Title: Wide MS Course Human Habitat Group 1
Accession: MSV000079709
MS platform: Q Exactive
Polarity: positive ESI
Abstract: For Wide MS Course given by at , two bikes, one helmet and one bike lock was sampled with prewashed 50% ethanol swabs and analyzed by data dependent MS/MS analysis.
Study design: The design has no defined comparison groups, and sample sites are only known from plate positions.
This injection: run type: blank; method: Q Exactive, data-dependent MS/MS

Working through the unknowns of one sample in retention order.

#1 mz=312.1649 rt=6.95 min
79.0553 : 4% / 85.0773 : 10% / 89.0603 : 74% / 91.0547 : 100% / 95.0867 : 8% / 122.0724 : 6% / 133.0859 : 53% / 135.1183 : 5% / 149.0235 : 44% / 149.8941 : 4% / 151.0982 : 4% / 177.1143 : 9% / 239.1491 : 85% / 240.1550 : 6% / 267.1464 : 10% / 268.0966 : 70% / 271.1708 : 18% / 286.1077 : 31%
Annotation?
Tentative formulas, best first: C12H26NO8+ (49% of fragment height). If right, neutral C12H22O8, [M+NH4]+. If C12H26NO8+: assigned ions: 239.1491 C10H23O6+, 149.0235 C8H5O3+, 135.1183 C10H15+, 133.0859 C6H13O3+, 95.0867 C7H11+, 91.0547 C7H7+, 89.0603 C4H9O2+, 79.0553 C6H7+.

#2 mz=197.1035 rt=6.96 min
85.0298 : 13% / 85.0774 : 10% / 95.0617 : 10% / 95.0870 : 10% / 96.0570 : 14% / 100.0773 : 15% / 110.0716 : 55% C5H8N3+ (C3H5NO2 lost) / 111.0931 : 10% / 112.0885 : 18% / 113.0825 : 52% C4H9N4+ (C4H4O2 lost) / 137.0822 : 66% C6H9N4+ (C2H4O2 lost) / 138.0682 : 10% / 151.0978 : 46% C7H11N4+ (CH2O2 lost) / 155.0948 : 66% / 158.1557 : 9% / 179.0927 : 100% C8H11N4O+ (H2O lost) / 180.0995 : 12% / 197.1063 : 32% C8H13N4O2+ (precursor)
Identity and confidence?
Ion C8H13N4O2+, likely [M+H]+ of C8H12N4O2; structure open. (p = 0.87)

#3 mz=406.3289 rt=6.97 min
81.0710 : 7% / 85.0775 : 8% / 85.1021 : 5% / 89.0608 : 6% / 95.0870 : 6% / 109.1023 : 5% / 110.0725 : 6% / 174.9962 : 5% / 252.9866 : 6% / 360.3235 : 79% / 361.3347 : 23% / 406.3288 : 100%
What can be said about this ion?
Ion formula C23H45NNaO3+; adduct and structure open. This ion alone may not settle the call.

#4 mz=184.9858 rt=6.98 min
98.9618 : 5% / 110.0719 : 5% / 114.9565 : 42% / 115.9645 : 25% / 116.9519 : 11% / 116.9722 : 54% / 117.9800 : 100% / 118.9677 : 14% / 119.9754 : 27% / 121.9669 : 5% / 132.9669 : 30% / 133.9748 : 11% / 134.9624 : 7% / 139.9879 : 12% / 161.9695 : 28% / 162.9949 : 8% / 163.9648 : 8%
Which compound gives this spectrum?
Reads as inorganic or metal-containing ion. (p = 0.80)

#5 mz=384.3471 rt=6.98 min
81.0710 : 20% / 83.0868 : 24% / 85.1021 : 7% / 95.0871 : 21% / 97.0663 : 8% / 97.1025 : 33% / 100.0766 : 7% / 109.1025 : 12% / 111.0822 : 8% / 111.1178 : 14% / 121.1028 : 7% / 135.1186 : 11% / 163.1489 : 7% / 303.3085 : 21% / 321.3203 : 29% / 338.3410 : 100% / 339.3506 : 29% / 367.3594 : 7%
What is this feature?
Ion formula C23H46NO3+; adduct and structure open. A better scan would help confirm this.

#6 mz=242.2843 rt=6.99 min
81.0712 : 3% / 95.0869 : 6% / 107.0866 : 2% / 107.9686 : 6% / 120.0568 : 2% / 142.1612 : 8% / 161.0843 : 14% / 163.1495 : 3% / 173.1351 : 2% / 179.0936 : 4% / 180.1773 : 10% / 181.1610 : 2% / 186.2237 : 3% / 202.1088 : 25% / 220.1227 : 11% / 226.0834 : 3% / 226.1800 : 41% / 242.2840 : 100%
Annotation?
Tentative composition C16H36N+.

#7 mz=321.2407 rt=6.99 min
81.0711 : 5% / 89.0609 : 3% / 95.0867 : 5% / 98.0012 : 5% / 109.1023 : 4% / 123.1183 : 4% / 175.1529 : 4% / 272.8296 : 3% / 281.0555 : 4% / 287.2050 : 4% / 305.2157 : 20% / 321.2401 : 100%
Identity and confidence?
Tentative composition C18H34NaO3+. The call may need more than this one scan.

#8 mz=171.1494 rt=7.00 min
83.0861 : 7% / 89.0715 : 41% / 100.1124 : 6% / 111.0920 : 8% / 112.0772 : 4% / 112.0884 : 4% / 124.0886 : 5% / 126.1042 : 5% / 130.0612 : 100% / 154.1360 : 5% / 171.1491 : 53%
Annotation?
Tentative composition C9H19N2O+. The call may need more than this one scan. Much of the strong signal is not assigned to this ion.

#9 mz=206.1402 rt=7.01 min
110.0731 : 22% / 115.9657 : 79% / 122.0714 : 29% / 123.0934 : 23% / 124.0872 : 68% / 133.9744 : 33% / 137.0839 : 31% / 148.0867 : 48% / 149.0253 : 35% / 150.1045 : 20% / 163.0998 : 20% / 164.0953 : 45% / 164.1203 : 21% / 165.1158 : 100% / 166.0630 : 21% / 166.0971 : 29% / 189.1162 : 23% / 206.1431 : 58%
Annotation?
Fragments with one fitting formula: 124.0872 C6H10N3+, 122.0714 C6H8N3+.

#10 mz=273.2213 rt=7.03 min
81.0713 : 2% / 95.0868 : 2% C7H11+ / 97.0664 : 4% / 109.1024 : 2% C8H13+ / 111.0815 : 2% C7H11O+ / 123.0816 : 3% C8H11O+ / 124.0882 : 2% / 135.0811 : 2% C9H11O+ / 136.0879 : 2% C9H12O+• / 145.1025 : 2% C11H13+ / 149.0976 : 2% C10H13O+ / 150.1046 : 13% C10H14O+• / 163.1134 : 2% / 165.0098 : 2% / 201.1666 : 5% / 203.1454 : 2% / 232.0727 : 9% / 273.2209 : 100% C19H29O+ (precursor)
Identity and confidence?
Ion C19H29O+, likely [M+H]+ of C19H28O; structure open. (p = 0.72)

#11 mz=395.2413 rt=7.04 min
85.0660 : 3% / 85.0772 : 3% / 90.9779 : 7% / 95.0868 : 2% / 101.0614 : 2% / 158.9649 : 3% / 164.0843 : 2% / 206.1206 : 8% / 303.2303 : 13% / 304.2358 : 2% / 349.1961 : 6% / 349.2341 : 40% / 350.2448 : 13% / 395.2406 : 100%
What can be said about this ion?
Tentative composition C20H36NaO6+.

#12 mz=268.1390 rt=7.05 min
81.0712 : 6% / 89.0602 : 44% C4H9O2+ / 95.0869 : 8% / 97.1028 : 4% / 98.9846 : 64% / 109.1023 : 6% C8H13+ / 133.0788 : 5% / 133.0877 : 27% / 185.0027 : 10% / 195.1228 : 100% C8H19O5+ (C2H3NO2 lost) / 196.1286 : 6% / 205.1086 : 7% C9H17O5+ (CH5NO2 lost) / 213.1297 : 5% / 223.1209 : 34% / 227.1460 : 6% / 227.9439 : 5% / 266.0763 : 5% / 268.1353 : 5%
Annotation?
Tentative composition C10H22NO7+. The call may need more than this one scan. (p = 0.70)

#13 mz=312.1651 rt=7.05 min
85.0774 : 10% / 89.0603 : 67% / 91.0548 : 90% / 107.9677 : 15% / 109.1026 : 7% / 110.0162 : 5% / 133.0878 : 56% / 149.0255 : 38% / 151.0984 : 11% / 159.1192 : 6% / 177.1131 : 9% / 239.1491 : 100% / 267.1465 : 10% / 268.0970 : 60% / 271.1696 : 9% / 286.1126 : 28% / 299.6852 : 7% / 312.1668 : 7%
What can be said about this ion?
Tentative formulas, best first: C12H26NO8+ (37% of fragment height). Fragments with one fitting formula: 91.0548 C7H7+, 89.0603 C4H9O2+. Often a marker: 91.0548 (benzyl or tropylium), 89.0603 (polyethylene glycol unit); isomers are possible.

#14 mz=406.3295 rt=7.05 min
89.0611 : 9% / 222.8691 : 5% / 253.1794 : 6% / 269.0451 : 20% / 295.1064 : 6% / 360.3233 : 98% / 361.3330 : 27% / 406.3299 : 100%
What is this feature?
Tentative composition C23H45NNaO3+. This ion alone may not settle the call.

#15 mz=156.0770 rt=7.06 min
87.0558 : 8% C3H7N2O+ (C3H3NO lost) / 97.0764 : 6% C5H9N2+ (CHNO2 lost) / 98.0479 : 59% / 102.0917 : 6% / 110.0716 : 100% C5H8N3+ (CH2O2 lost) / 111.0747 : 6% / 114.0666 : 11% C4H8N3O+ (C2H2O lost) / 114.1029 : 4% / 139.0741 : 44% C6H9N3O+•
Annotation?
Ion C6H10N3O2+, likely [M+H]+ of C6H9N3O2; structure open. (p = 0.80)

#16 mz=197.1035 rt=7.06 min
85.0299 : 14% / 85.0776 : 12% / 91.0558 : 14% / 95.0620 : 12% / 97.0772 : 12% C5H9N2+ / 100.0771 : 10% / 110.0729 : 41% / 111.0934 : 13% / 112.0873 : 21% C5H10N3+ (C3H3NO2 lost) / 113.0825 : 58% C4H9N4+ (C4H4O2 lost) / 137.0840 : 81% / 138.1044 : 11% / 151.0978 : 41% C7H11N4+ (CH2O2 lost) / 155.0929 : 63% C6H11N4O+ (C2H2O lost) / 158.1562 : 13% / 179.0927 : 100% C8H11N4O+ (H2O lost) / 180.0990 : 13% / 197.1066 : 27%
Identity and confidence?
Ion C8H13N4O2+, likely [M+H]+ of C8H12N4O2; structure open. (p = 0.88)

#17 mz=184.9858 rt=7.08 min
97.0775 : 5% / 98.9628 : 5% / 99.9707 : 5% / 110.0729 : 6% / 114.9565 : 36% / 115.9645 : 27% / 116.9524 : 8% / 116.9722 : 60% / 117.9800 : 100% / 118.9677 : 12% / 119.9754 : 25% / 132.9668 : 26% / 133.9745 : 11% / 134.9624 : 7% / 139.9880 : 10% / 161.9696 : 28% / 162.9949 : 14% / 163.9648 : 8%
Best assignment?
Reads as inorganic or metal-containing ion. (p = 0.80)

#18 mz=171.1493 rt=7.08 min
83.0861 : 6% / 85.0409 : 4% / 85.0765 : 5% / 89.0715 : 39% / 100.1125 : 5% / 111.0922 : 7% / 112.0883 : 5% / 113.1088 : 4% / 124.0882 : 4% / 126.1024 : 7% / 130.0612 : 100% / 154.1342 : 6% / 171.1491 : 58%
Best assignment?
Tentative composition C9H19N2O+. Much of the strong signal is not assigned to this ion.

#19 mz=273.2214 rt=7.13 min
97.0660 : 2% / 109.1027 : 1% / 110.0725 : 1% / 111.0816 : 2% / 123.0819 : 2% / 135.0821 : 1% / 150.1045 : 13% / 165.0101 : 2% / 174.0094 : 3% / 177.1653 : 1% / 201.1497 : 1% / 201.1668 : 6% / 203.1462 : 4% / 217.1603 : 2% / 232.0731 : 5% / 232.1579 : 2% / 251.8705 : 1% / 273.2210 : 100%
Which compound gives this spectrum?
Ion C19H29O+, likely [M+H]+ of C19H28O; structure open.

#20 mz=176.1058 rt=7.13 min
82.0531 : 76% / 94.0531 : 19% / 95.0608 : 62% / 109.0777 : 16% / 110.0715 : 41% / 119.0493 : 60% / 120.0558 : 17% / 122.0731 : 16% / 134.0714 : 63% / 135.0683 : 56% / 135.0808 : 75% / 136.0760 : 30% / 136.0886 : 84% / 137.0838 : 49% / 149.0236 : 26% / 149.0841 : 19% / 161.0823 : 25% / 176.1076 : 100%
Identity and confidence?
Fragments with one fitting formula: 161.0823 C8H9N4+, 136.0760 C8H10NO+, 135.0808 C9H11O+, 134.0714 C7H8N3+, 120.0558 C6H6N3+, 110.0715 C5H8N3+. Often a marker: 136.0760 (tyrosine immonium), 110.0715 (histidine immonium); isomers are possible.

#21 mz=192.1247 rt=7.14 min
109.0764 : 25% C6H9N2+ (C3H5N3 lost) / 110.0716 : 54% C5H8N3+ (C4H6N2 lost) / 111.0798 : 18% / 111.0934 : 15% / 112.0872 : 21% C5H10N3+ (C4H4N2 lost) / 124.0871 : 15% C6H10N3+ (C3H4N2 lost) / 133.0664 : 11% / 133.0777 : 24% / 134.0716 : 14% C7H8N3+ (C2H6N2 lost) / 135.0441 : 71% / 136.0869 : 19% C7H10N3+ (C2H4N2 lost) / 149.0820 : 13% C7H9N4+ (C2H5N lost) / 150.1046 : 30% / 151.0977 : 44% C7H11N4+ (C2H3N lost) / 152.1200 : 10% / 175.0981 : 21% C9H11N4+ (NH3 lost) / 177.1135 : 11% / 192.1246 : 100% C9H14N5+ (precursor)
What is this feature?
Ion formula C9H14N5+; adduct and structure open. (p = 0.96)

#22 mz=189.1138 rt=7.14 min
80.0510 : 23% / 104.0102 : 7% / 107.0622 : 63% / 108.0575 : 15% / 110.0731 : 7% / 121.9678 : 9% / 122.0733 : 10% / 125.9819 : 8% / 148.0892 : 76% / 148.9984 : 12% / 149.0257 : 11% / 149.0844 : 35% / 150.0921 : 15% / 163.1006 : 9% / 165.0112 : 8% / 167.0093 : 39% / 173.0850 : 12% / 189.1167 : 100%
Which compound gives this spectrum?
Fragments with one fitting formula: 150.0921 C9H12NO+.

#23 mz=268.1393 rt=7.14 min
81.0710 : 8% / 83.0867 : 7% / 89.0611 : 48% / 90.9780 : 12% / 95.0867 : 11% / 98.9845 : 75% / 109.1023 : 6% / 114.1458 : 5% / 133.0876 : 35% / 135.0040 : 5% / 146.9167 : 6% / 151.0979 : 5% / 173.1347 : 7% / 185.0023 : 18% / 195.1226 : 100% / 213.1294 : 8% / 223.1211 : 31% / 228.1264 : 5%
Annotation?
Tentative composition C10H22NO7+. The call may need more than this one scan.

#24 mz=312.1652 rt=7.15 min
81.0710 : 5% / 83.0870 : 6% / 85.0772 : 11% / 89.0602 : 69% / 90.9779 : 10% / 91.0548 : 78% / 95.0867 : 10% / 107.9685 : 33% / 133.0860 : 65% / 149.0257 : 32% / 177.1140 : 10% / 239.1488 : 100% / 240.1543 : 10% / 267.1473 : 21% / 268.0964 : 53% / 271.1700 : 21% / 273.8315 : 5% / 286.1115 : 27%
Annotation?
Fragments with one fitting formula: 133.0860 C6H13O3+, 91.0548 C7H7+, 89.0602 C4H9O2+. Often a marker: 133.0860 (polyethylene glycol unit), 91.0548 (benzyl or tropylium), 89.0602 (polyethylene glycol unit); isomers are possible.

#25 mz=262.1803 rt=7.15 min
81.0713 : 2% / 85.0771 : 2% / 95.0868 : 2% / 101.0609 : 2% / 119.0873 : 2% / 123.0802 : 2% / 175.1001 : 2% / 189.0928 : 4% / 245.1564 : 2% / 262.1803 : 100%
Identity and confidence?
Tentative composition C16H24NO2+.
